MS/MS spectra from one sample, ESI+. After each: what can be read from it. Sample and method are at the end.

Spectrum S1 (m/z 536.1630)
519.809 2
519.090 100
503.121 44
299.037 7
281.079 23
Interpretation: Reads as siloxane background ion. A better scan would help confirm this. (p = 0.93). Elutes at 18.9 min.

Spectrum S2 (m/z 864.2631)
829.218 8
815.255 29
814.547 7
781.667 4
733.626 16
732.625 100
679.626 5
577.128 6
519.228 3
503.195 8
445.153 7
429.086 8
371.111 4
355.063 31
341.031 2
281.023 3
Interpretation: Reads as siloxane background ion. A better scan would help confirm this. (p = 0.93). Elutes at 19.2 min.

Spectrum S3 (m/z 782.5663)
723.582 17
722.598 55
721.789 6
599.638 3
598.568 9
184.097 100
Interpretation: Probably PC 36:4, C44H80NO8P, as [M+H]+. (p = 0.80). Elutes at 19.3 min.

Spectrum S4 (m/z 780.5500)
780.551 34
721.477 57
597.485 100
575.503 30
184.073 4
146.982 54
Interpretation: Ion C42H80NNaO8P+, likely [M+Na]+ of C42H80NO8P; structure open. Likely class: Glycerophospholipids. (p = 0.83). Elutes at 19.3 min.

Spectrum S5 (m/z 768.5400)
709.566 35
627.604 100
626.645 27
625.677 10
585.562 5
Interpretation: Best ion formula, uncertain: C43H77NO8P+. The selected precursor is its M+2 isotope peak. Elutes at 19.6 min.

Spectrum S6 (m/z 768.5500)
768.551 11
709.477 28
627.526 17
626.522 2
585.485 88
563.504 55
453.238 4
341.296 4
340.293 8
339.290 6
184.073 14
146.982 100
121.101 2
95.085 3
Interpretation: Best ion formula, uncertain: C41H80NNaO8P+. Likely class: Glycerophospholipids. (p = 0.74). Elutes at 19.7 min.

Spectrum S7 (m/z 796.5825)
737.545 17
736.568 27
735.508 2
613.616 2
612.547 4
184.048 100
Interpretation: Best ion formula, uncertain: C45H83NO8P+. A better scan would help confirm this. (p = 0.78). Elutes at 19.9 min.

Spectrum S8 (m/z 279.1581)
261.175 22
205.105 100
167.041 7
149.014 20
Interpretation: The ion is C16H23O4+. A better scan would help confirm this. Much of the strong signal is not assigned to this ion. Elutes at 20.0 min.

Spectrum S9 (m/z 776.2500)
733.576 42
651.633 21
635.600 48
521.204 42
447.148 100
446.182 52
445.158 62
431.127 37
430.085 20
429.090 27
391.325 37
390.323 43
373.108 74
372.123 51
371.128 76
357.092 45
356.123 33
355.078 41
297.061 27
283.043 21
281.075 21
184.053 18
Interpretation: Reads as siloxane background ion. A better scan would help confirm this. (p = 0.93). Elutes at 20.1 min.

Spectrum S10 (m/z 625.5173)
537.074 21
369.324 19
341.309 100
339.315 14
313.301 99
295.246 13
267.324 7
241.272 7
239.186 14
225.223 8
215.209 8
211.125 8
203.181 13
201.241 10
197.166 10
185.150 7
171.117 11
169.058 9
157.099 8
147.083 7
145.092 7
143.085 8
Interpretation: Best ion formula, uncertain: C41H69O4+. A better scan would help confirm this. Much of the strong signal is not assigned to this ion. Elutes at 20.2 min.

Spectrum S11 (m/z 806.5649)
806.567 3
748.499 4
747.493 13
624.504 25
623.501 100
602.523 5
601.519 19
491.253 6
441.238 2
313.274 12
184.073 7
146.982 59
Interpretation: Best ion formula, uncertain: C44H82NNaO8P+. Likely class: Glycerophospholipids. (p = 0.74). Elutes at 20.3 min.

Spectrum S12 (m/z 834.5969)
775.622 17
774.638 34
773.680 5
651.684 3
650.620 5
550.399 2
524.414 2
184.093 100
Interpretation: Best ion formula, uncertain: C48H85NO8P+. Elutes at 20.4 min.

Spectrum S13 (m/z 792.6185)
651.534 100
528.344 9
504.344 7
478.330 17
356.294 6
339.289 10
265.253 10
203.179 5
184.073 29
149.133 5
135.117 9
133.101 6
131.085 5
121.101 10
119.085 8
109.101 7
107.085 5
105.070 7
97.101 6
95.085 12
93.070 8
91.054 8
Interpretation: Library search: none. No formula scored well. Fragments with one fitting formula: 135.117 C10H15+, 121.101 C9H13+, 119.085 C9H11+, 109.101 C8H13+, 105.070 C8H9+, 95.085 C7H11+, 93.070 C7H9+, 91.054 C7H7+. Elutes at 20.5 min.

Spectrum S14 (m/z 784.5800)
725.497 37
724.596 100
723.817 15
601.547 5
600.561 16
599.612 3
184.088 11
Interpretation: Best ion formula, uncertain: C44H83NO8P+. A better scan would help confirm this. Elutes at 20.6 min.

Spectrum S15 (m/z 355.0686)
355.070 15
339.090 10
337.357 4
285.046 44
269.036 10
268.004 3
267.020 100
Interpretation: Reads as siloxane background ion. A better scan would help confirm this. (p = 0.93). Elutes at 20.8 min.

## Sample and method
Sample origin: Homo sapiens
Mass spectrometer: LTQ Orbitrap Velos
Study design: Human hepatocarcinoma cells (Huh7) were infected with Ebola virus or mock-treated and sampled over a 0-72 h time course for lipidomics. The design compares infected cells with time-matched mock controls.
Treatment: Ebola virus infection
Time: 48 h
Material: hepatocarcinoma cell line cells
Extract: chloroform/methanol lipid phase (MPLEx)
Method: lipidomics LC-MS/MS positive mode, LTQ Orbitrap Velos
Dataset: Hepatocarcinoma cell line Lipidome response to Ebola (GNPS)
Tags: omics, lipidomics, Ebola
Accession: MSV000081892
